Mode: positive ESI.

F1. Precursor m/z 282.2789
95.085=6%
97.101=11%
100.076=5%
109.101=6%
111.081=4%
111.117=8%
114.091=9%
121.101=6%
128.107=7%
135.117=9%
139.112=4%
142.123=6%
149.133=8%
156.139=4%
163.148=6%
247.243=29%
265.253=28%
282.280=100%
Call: Tentatively the lipid FA 18:1 amide (C18H35NO, [M+H]+). Confidence 0.53. tR 16.9 min.
Peak formulas, by exact mass: 282.280 precursor; 265.253 C18H33O+ (loss of NH3); 247.243 C18H31+ (loss of H2O + NH3); 156.139 C9H18NO+; 149.133 C11H17+; 142.123 C8H16NO+; 139.112 C9H15O+; 135.117 C10H15+; 128.107 C7H14NO+; 121.101 C9H13+; 114.091 C6H12NO+; 111.117 C8H15+; 111.081 C7H11O+; 109.101 C8H13+; 100.076 C5H10NO+; 97.101 C7H13+; 95.085 C7H11+

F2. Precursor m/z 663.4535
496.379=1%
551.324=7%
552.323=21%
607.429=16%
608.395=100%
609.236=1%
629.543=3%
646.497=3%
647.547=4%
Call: Ion formula C42H64O4P+; adduct and structure open. This scan alone may not settle the call. tR 17.3 min.

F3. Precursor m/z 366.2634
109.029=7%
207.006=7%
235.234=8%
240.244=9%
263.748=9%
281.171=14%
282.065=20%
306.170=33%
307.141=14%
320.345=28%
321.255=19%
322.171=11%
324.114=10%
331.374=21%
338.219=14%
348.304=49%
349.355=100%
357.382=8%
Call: Tentative composition C21H36NO4+. Much of the strong signal is not assigned to this ion. tR 19.2 min.

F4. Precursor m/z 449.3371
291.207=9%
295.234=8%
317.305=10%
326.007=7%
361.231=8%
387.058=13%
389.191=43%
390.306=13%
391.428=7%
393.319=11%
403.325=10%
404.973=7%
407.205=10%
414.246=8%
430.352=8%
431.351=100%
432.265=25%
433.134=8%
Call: Tentative composition C26H45N2O4+. This scan alone may not settle the call. Much of the strong signal is not assigned to this ion. tR 19.5 min.

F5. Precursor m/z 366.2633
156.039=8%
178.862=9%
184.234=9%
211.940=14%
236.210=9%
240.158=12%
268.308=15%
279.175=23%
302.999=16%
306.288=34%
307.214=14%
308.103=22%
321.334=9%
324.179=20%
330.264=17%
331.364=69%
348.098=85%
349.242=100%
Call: Tentative composition C21H36NO4+. Much of the strong signal is not assigned to this ion. tR 20.0 min.

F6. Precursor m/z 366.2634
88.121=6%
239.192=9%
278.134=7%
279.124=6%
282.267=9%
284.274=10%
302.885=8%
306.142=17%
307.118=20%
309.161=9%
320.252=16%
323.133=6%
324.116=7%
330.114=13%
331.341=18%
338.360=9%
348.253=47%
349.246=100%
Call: Tentative composition C21H36NO4+. Much of the strong signal is not assigned to this ion. tR 20.5 min.

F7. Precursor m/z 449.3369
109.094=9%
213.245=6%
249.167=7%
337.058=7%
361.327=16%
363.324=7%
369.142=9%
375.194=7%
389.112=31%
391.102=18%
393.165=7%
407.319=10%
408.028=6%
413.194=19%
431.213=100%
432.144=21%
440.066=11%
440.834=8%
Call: Tentative composition C26H45N2O4+. This scan alone may not settle the call. Much of the strong signal is not assigned to this ion. tR 21.4 min.

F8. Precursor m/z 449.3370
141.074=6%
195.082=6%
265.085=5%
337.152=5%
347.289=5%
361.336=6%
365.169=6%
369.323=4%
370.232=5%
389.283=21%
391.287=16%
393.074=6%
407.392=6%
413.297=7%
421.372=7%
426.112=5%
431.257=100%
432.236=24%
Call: Tentative composition C26H45N2O4+. This scan alone may not settle the call. Much of the strong signal is not assigned to this ion. tR 21.9 min.

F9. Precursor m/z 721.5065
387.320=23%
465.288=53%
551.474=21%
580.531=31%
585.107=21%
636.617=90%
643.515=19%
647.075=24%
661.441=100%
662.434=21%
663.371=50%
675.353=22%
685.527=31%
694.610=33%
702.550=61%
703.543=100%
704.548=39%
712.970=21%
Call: Mass differences fit C3H9N to 662.434. tR 22.2 min.

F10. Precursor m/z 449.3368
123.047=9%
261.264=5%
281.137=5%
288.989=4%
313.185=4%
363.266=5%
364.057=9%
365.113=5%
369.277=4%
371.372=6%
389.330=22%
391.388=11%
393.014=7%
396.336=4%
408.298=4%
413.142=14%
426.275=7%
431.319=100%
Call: Ion formula C26H45N2O4+; adduct and structure open. This scan alone may not settle the call. Much of the strong signal is not assigned to this ion. tR 23.0 min.

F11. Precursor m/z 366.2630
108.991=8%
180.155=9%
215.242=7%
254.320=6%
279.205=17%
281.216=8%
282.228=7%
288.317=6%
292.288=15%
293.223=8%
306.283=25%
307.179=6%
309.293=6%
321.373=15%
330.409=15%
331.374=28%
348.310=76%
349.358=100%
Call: Tentative composition C21H36NO4+. This scan alone may not settle the call. Much of the strong signal is not assigned to this ion. tR 23.1 min.

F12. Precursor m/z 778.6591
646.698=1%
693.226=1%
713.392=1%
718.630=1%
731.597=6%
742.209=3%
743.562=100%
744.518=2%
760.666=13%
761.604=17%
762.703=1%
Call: Tentative composition C44H91NO7P+. What was isolated is the M+2 isotope of that ion. tR 23.9 min.

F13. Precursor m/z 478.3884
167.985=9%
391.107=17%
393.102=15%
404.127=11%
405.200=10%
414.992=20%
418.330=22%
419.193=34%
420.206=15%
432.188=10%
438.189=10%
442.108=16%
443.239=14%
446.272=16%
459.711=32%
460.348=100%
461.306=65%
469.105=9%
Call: Tentative composition C29H52NO4+. This scan alone may not settle the call. Much of the strong signal is not assigned to this ion. tR 24.0 min.

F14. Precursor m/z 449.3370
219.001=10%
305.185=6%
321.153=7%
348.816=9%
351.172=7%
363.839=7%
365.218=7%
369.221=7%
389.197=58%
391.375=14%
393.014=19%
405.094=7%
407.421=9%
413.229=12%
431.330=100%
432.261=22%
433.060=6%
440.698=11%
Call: Tentative composition C26H45N2O4+. This scan alone may not settle the call. tR 25.2 min.

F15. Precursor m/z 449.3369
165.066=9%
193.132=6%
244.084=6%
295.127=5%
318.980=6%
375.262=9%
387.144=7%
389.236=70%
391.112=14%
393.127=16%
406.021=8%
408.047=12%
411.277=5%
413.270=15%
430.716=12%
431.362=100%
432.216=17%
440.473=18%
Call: Tentative composition C26H45N2O4+. This scan alone may not settle the call. Much of the strong signal is not assigned to this ion. tR 26.7 min.

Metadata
MS platform: LTQ Velos ETD
Run type: blank
Method: LC-MS/MS lipidomics, positive mode
Dataset: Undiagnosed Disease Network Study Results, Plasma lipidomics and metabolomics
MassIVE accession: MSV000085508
